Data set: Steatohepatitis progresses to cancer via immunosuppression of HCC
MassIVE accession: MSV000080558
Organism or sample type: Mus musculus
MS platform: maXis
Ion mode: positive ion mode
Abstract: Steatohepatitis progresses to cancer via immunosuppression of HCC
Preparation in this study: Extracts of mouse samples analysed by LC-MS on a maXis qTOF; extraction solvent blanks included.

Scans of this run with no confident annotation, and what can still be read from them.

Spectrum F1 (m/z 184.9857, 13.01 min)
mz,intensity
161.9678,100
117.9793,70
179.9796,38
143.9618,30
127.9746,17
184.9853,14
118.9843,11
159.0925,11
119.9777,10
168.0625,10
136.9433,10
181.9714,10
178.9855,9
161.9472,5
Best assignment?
Likely inorganic or metal-containing ion. Confidence 0.80.

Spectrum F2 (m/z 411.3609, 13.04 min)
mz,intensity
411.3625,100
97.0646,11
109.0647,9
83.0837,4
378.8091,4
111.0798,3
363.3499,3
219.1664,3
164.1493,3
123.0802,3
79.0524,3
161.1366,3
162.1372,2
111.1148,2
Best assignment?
Ion formula probably C29H47O+. A better scan would help confirm this.

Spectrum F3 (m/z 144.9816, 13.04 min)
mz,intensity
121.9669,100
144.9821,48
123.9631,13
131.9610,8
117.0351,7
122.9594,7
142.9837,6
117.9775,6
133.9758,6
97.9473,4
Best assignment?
Likely inorganic or metal-containing ion. Confidence 0.80.

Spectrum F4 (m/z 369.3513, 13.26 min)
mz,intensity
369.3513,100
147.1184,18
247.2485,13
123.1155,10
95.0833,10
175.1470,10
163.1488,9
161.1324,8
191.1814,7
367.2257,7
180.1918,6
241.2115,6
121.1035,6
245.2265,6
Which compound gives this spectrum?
Assigned ions: 245.2265 C18H29+, 163.1488 C12H19+, 161.1324 C12H17+. Ion formula probably C27H45+.

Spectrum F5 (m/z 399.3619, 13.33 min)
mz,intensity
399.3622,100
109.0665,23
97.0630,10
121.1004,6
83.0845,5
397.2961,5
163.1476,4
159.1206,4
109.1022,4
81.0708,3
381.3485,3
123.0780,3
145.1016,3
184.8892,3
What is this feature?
Fragments: 163.1476 C12H19+, 145.1016 C11H13+, 121.1004 C9H13+, 81.0708 C6H9+. C28H47O+; most likely C28H46O as [M+H]+. No structure assigned.

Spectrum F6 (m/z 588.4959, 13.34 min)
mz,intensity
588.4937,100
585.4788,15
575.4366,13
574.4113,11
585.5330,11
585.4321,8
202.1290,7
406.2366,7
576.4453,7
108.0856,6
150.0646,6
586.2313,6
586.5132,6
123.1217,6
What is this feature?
Ion formula C35H67NNaO4+; adduct and structure open. Another ion of the same compound would help confirm this.

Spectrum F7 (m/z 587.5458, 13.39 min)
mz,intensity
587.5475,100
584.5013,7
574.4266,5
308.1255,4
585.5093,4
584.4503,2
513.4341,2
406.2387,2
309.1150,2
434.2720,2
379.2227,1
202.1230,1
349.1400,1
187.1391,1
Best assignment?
Ion formula probably C36H72N2NaO2+. Another ion of the same compound would help confirm this.

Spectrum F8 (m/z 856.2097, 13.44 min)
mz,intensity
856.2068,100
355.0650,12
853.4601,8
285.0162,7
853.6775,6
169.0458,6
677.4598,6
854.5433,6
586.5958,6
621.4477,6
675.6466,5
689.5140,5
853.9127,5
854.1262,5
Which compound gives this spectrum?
Ion formula probably C42H40NaO18+. What was isolated is the M+1 isotope of that ion.

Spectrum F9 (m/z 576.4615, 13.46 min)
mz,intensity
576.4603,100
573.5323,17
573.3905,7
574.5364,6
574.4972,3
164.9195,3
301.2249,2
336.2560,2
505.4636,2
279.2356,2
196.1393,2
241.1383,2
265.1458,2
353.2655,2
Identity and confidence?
Ion formula probably C33H63NNaO5+. Another ion of the same compound would help confirm this.

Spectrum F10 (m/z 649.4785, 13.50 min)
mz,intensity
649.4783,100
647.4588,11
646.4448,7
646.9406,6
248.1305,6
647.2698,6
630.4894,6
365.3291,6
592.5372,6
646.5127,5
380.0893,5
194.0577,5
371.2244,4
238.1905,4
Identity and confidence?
Ion formula probably C40H66NaO5+. Another ion of the same compound would help confirm this.

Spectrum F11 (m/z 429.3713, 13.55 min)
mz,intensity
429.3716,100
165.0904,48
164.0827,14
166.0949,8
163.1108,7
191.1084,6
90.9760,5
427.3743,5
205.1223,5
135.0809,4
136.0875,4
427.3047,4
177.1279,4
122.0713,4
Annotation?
Ion formula C29H49O2+; adduct and structure open. A better scan would help confirm this. Confidence 0.94.

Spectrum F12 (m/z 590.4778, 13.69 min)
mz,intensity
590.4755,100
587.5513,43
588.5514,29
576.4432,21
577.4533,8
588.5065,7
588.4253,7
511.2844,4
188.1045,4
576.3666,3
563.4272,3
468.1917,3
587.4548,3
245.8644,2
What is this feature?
Ion formula probably C36H64NO5+. A better scan would help confirm this.

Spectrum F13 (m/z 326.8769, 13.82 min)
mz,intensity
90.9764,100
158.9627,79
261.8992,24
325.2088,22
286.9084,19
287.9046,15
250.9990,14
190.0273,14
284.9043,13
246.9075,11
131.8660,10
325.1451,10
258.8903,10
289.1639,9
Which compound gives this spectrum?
Likely inorganic or metal-containing ion. Confidence 0.65.

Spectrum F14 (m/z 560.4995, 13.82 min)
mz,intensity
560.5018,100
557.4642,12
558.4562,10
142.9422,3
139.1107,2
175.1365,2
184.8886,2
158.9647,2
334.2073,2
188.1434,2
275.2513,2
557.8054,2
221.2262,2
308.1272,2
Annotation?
Ion formula C34H67NNaO3+; adduct and structure open. Another ion of the same compound would help confirm this.

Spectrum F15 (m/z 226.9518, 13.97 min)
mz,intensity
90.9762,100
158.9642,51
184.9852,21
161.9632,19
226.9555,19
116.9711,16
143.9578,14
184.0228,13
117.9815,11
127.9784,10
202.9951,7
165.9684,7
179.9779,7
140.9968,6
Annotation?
Likely inorganic or metal-containing ion. A better scan would help confirm this. Confidence 0.78.

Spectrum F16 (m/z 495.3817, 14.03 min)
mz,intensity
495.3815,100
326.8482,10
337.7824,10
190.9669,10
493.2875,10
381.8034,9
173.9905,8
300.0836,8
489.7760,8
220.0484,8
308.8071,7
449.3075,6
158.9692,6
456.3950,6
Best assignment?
Ion formula probably C31H52NaO3+. Another ion of the same compound would help confirm this.

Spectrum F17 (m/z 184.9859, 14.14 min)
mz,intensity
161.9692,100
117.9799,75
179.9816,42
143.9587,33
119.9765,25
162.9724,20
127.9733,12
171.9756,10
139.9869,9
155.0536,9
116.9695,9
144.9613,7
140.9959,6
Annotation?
Likely inorganic or metal-containing ion. Confidence 0.80.

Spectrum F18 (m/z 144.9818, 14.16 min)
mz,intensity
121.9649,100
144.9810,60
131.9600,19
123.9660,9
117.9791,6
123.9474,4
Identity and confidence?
Likely inorganic or metal-containing ion. Confidence 0.80.

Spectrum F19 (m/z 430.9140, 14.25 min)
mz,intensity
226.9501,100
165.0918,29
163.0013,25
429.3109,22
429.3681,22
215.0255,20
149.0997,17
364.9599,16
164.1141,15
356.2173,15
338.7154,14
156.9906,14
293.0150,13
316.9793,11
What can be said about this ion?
Likely inorganic or metal-containing ion. A better scan would help confirm this. Confidence 0.78.

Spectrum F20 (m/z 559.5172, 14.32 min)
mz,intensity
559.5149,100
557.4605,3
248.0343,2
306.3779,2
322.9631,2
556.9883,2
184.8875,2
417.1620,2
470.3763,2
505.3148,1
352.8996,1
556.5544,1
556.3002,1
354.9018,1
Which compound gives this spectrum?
Ion formula C34H68N2NaO2+; adduct and structure open. Another ion of the same compound would help confirm this.

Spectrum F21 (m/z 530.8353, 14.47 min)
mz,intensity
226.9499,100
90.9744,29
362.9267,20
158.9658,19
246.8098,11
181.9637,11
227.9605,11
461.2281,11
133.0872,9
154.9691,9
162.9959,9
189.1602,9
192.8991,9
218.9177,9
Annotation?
Likely inorganic or metal-containing ion. Confidence 0.65.

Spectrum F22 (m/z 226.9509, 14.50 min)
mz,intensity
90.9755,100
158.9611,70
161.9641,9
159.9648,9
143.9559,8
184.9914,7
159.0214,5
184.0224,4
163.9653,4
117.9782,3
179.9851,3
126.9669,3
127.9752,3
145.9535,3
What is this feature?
Likely inorganic or metal-containing ion. Confidence 0.80.

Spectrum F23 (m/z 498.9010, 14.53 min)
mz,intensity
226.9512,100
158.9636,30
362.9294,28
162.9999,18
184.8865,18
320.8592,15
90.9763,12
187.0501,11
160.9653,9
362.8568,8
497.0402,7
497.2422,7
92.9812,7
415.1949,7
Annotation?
Likely inorganic or metal-containing ion. Confidence 0.65.

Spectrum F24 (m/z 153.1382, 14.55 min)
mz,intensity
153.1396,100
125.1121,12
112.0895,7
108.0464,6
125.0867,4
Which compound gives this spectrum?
Ion formula probably C9H17N2+.

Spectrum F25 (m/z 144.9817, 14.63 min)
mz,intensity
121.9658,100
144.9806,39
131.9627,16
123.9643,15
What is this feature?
Likely inorganic or metal-containing ion. Confidence 0.80.

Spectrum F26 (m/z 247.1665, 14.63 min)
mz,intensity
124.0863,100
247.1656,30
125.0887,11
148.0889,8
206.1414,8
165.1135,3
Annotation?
Ion formula C12H19N6+; adduct and structure open. A better scan would help confirm this. Confidence 0.97.

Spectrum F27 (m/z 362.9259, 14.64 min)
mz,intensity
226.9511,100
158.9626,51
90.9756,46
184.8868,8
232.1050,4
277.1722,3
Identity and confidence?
Likely inorganic or metal-containing ion. Confidence 0.80.

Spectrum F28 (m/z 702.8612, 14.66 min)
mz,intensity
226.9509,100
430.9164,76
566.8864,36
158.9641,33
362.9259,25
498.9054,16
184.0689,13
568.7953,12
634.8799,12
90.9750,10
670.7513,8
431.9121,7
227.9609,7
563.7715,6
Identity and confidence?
Likely salt cluster ion: C10H6O16F6Na9+. Confidence 0.91.

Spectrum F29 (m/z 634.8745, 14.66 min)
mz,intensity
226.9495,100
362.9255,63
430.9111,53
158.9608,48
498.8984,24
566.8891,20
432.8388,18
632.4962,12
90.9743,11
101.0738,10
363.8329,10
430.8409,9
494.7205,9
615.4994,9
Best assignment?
Likely inorganic or metal-containing ion. Confidence 0.80.
